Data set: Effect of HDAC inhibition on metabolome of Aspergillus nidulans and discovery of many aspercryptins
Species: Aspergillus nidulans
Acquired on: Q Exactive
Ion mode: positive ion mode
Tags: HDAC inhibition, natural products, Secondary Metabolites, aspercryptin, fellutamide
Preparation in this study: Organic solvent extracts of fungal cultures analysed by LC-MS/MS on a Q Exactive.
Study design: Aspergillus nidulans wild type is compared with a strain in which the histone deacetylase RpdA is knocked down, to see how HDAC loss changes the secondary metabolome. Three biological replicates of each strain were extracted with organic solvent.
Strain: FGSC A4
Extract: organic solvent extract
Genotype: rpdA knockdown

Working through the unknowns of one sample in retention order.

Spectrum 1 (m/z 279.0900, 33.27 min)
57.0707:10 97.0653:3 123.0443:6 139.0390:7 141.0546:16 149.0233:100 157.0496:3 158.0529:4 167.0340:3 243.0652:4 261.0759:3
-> Ranked ion formulas (unconfirmed): C11H19O6S+, score 0.51. If right, neutral C11H18O6S, [M+H]+. Assuming C11H19O6S+: peaks explained: 149.0233 C8H5O3+, 141.0546 C7H9O3+, 139.0390 C7H7O3+, 123.0443 C7H7O2+, 57.0707 C4H9+.

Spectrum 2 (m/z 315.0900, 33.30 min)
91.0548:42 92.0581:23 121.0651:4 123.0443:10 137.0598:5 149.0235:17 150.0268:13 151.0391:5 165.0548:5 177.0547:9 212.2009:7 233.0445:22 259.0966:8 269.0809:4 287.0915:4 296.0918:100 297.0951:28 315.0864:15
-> Low-mass fragments fit 123.0443 C7H7O2+, 91.0548 C7H7+. Possible markers: 91.0548 (benzyl or tropylium).

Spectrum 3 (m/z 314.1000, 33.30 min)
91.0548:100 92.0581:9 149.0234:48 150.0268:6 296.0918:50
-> Low-mass fragments fit 91.0548 C7H7+. Possible markers: 91.0548 (benzyl or tropylium). Ranked ion formulas (unconfirmed): C12H21KNO6+, score 0.12.
